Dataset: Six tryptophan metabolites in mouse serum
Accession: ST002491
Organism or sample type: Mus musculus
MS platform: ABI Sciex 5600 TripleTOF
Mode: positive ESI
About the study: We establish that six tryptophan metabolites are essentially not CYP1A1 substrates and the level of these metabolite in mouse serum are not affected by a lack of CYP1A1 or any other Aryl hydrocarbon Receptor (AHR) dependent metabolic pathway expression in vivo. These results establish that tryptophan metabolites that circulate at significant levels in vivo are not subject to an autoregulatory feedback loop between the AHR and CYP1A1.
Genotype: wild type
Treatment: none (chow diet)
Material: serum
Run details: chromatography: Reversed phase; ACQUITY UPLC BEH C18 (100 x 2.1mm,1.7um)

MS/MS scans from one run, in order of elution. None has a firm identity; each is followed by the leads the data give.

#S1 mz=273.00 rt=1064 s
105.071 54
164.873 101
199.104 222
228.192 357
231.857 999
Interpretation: Likely inorganic or metal-containing ion. This scan alone may not settle the call.

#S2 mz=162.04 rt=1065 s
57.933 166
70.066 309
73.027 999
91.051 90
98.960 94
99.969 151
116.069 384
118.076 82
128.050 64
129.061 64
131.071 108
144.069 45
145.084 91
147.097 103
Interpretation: Unassigned.

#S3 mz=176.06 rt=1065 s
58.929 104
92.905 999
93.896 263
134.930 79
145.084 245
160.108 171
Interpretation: Likely inorganic or metal-containing ion. This scan alone may not settle the call.

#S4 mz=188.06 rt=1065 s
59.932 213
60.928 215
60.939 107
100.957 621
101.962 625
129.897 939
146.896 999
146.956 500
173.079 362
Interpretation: Likely inorganic or metal-containing ion.

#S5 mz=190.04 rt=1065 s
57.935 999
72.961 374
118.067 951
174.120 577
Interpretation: Likely inorganic or metal-containing ion. This scan alone may not settle the call.

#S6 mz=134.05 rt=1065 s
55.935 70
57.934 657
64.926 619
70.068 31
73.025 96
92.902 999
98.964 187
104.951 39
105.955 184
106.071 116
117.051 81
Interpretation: Likely inorganic or metal-containing ion.

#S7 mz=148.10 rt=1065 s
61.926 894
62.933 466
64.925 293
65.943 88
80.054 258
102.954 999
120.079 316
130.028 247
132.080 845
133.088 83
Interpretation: Likely inorganic or metal-containing ion. This scan alone may not settle the call.

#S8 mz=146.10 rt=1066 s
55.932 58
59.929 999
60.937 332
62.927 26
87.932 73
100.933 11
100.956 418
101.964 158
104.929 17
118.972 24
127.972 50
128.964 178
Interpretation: Likely inorganic or metal-containing ion.

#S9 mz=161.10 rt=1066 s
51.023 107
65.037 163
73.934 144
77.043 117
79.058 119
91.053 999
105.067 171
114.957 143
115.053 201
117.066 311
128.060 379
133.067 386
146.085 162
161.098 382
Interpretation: Unassigned.

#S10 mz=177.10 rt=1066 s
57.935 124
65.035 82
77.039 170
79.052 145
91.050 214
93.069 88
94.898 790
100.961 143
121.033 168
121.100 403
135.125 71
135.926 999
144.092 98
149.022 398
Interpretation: Not annotated.

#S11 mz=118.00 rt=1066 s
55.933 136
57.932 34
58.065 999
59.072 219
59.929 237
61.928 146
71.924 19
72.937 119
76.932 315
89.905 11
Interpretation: Likely inorganic or metal-containing ion. This scan alone may not settle the call.

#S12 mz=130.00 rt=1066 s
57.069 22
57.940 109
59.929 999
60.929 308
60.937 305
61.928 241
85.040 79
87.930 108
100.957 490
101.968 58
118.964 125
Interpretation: Likely inorganic or metal-containing ion.

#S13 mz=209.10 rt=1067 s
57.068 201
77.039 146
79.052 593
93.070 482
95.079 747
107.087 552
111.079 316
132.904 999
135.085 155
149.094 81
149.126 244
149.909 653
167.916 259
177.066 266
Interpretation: Likely inorganic or metal-containing ion. This scan alone may not settle the call.

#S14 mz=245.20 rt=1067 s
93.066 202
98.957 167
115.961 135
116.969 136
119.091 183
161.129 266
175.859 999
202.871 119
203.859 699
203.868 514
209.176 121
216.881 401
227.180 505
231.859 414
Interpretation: Likely inorganic or metal-containing ion. This scan alone may not settle the call.

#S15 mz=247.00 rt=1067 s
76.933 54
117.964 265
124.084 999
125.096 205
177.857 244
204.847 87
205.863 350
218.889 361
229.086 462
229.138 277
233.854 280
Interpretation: Likely inorganic or metal-containing ion. This scan alone may not settle the call.

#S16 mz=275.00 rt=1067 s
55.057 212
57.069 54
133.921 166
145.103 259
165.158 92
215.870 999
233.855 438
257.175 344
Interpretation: Likely inorganic or metal-containing ion. This scan alone may not settle the call.

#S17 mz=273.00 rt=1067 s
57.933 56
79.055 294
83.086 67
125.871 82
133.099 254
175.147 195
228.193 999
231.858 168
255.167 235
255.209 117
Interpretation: Likely inorganic or metal-containing ion. This scan alone may not settle the call.

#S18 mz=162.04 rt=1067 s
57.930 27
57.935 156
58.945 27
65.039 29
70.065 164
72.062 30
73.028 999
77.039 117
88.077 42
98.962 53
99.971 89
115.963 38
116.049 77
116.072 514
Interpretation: Low-mass fragments fit 73.028 C3H5O2+.

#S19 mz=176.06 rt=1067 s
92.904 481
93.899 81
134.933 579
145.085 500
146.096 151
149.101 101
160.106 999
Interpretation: Likely inorganic or metal-containing ion. This scan alone may not settle the call.

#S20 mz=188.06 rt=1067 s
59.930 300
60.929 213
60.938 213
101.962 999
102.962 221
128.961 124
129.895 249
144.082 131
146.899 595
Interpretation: Likely inorganic or metal-containing ion.

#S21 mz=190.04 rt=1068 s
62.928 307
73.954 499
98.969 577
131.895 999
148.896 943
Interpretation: Likely inorganic or metal-containing ion. This scan alone may not settle the call.

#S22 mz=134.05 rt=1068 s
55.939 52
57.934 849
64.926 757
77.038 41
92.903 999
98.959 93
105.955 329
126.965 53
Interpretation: Likely inorganic or metal-containing ion.

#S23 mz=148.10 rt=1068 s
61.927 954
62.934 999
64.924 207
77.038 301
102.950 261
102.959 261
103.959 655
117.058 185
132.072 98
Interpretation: Likely inorganic or metal-containing ion. This scan alone may not settle the call.

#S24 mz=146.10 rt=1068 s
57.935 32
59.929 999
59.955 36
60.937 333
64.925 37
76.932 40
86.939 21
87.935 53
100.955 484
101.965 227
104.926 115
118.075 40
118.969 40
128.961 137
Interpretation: Likely inorganic or metal-containing ion.

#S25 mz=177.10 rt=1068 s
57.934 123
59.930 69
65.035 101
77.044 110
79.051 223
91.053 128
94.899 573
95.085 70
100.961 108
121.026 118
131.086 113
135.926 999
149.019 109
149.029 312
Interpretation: Unassigned.

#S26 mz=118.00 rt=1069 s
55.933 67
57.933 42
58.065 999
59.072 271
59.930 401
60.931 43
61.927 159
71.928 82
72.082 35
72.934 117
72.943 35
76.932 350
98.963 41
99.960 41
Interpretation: Likely inorganic or metal-containing ion. This scan alone may not settle the call.

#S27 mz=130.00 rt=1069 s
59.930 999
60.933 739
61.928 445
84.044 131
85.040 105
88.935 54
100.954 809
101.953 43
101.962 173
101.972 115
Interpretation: Likely inorganic or metal-containing ion.

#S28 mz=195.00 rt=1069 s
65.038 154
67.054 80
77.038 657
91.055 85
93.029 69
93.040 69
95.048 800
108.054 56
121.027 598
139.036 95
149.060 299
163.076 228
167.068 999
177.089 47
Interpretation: Not annotated.

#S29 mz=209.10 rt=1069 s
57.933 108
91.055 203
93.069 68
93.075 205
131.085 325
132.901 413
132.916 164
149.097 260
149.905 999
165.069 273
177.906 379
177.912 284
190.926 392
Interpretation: Likely inorganic or metal-containing ion. This scan alone may not settle the call.
